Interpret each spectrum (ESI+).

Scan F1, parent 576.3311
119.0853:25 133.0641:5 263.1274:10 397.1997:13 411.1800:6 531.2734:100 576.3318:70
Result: Precursor loses C2H7N to 531.2734. Ranked ion formulas (unconfirmed): C35H46NO6+ (100% of fragment height). Assuming C35H46NO6+: main product ions: 531.2734 C33H39O6+, 411.1800 C24H27O6+, 397.1997 C24H29O5+, 263.1274 C15H19O4+, 133.0641 C9H9O+, 119.0853 C9H11+. tR 2.8 min.

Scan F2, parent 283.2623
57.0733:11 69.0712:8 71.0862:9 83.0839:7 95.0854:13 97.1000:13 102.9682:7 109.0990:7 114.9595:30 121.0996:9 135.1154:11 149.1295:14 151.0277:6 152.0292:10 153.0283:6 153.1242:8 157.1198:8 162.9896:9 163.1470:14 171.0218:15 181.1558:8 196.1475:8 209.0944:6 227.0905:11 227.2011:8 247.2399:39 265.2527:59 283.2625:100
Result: A weak lead: FA 18:1, C18H34O2, [M+H]+. tR 3.1 min.

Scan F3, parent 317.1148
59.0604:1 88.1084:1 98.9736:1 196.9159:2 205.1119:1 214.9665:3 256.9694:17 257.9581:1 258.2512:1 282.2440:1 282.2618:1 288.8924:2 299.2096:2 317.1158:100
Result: Tentative composition C16H22KO4+. Another ion of the same compound would help confirm this. tR 3.0 min.

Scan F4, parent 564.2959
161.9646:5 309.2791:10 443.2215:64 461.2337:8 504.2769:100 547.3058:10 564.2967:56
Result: Ranked ion formulas (unconfirmed): C28H47NNaO7S+ (76% of fragment height). tR 3.0 min.

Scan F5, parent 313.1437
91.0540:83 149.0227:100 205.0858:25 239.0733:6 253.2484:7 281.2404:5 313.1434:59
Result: Ranked ion formulas (unconfirmed): C19H21O4+ (47% of fragment height). Top candidate: [M+H]+ of C19H20O4. Assuming C19H21O4+: peaks explained: 205.0858 C12H13O3+, 149.0227 C8H5O3+, 91.0540 C7H7+. tR 3.2 min.

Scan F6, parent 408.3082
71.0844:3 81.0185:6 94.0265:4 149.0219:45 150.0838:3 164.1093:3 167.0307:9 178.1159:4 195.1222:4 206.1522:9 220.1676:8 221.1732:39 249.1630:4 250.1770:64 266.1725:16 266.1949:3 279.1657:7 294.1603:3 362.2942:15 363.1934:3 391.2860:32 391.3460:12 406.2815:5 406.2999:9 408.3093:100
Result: Tentative composition C24H42NO4+. This scan alone may not settle the call. tR 3.1 min.

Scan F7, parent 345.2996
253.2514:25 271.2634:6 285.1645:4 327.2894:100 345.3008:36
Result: A weak lead: MG 17:0, C20H40O4, [M+H]+. tR 3.2 min.
Assigned peaks: 253.2514: C17H33O+; 271.2634: C17H35O2+; 327.2894: C20H39O3+; 345.3008: C20H41O4+ (precursor)

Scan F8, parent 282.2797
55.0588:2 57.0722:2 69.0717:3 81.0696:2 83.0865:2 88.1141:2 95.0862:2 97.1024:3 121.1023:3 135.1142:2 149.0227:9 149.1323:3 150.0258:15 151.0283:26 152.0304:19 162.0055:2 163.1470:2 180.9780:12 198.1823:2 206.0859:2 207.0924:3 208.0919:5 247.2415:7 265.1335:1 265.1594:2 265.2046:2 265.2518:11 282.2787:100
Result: Ion formula C18H36NO+; adduct and structure open. This scan alone may not settle the call. tR 2.8 min.

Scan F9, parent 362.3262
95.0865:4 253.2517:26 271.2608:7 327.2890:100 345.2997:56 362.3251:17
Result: Probably MG 17:0, C20H40O4, as [M+NH4]+. tR 3.2 min.
Assigned peaks: 253.2517: C17H33O+; 327.2890: C20H39O3+; 345.2997: C20H41O4+; 362.3251: C20H44NO4+ (precursor)

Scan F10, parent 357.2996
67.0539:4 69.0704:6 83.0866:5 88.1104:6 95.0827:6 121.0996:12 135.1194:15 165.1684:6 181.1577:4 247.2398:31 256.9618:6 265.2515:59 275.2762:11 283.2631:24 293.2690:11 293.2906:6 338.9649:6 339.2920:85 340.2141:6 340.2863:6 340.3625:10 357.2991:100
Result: Ion formula C21H41O4+; adduct and structure open. This scan alone may not settle the call. tR 2.9 min.

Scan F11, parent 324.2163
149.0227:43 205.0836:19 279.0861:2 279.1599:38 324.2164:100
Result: Ion formula C18H30NO4+; adduct and structure open. This scan alone may not settle the call. tR 3.2 min.
Assigned peaks: 149.0227: C8H5O3+; 279.1599: C16H23O4+; 324.2164: C18H30NO4+ (precursor)

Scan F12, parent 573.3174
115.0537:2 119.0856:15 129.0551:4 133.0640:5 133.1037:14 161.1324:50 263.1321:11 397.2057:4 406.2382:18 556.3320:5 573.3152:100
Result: Fragments with one fitting formula: 161.1324 C12H17+, 129.0551 C6H9O3+, 119.0856 C9H11+. tR 3.2 min.

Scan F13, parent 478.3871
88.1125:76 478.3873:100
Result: Ion formula C29H52NO4+; adduct and structure open. This scan alone may not settle the call. tR 2.9 min.
Assigned peaks: 88.1125: C5H14N+; 478.3873: C29H52NO4+ (precursor)

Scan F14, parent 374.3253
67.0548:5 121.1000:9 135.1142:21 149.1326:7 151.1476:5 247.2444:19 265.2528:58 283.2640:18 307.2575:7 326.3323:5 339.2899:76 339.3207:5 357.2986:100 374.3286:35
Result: Probably MG 18:1, C21H40O4, as [M+NH4]+. tR 3.0 min.
Assigned peaks: 67.0548: C5H7+; 121.1000: C9H13+; 149.1326: C11H17+; 151.1476: C11H19+; 265.2528: C18H33O+; 339.2899: C21H39O3+; 357.2986: C21H41O4+; 374.3286: C21H44NO4+ (precursor)

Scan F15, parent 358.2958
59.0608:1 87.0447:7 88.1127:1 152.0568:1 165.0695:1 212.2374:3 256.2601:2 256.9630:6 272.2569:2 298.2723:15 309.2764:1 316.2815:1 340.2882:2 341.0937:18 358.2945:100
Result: Ion formula C20H40NO4+; adduct and structure open. tR 2.9 min.
Assigned peaks: 87.0447: C4H7O2+; 88.1127: C5H14N+; 212.2374: C14H30N+; 272.2569: C16H34NO2+; 298.2723: C18H36NO2+; 358.2945: C20H40NO4+ (precursor)

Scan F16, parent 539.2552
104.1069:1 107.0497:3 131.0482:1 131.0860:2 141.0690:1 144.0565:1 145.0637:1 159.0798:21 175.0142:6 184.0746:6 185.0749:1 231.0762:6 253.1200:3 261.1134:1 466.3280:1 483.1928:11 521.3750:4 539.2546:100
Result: Precursor loses C4H8 to 483.1928. Fragments with one fitting formula: 141.0690 C11H9+, 131.0860 C10H11+, 107.0497 C7H7O+, 104.1069 C5H14NO+. tR 3.0 min.

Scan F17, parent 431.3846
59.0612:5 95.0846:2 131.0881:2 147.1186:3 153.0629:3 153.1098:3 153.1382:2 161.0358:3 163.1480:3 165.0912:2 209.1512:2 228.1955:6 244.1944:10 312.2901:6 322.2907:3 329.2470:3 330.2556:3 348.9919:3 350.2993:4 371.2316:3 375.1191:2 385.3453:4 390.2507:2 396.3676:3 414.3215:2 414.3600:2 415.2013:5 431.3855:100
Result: Fragments with one fitting formula: 165.0912 C10H13O2+, 163.1480 C12H19+, 153.1382 C9H17N2+, 95.0846 C7H11+. tR 3.1 min.

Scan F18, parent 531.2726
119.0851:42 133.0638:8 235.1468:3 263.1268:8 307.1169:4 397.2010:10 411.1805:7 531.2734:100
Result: Tentative composition C33H39O6+. Another ion of the same compound would help confirm this. tR 3.0 min.
Assigned peaks: 119.0851: C9H11+; 133.0638: C9H9O+; 235.1468: C18H19+; 263.1268: C15H19O4+; 307.1169: C16H19O6+; 397.2010: C24H29O5+; 411.1805: C24H27O6+; 531.2734: C33H39O6+ (precursor)

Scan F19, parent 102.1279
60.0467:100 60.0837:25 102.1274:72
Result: Tentative composition C6H16N+. Much of the strong signal is not assigned to this ion. tR 3.0 min.

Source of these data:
Sample origin: Mus musculus
Treatment: high-fat diet plus streptozotocin
Time: 24 weeks of age
Material: sciatic nerve
Strain: C57BL/6
Title: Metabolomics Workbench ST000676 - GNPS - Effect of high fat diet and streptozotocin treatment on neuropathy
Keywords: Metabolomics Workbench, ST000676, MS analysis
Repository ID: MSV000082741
